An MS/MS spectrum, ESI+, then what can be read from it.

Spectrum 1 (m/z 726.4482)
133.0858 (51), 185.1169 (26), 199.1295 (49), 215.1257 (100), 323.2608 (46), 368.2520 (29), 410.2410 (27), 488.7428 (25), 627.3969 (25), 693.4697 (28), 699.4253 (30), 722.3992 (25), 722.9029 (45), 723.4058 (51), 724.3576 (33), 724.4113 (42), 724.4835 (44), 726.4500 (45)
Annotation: No formula scored well. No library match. RT 5.0 min.
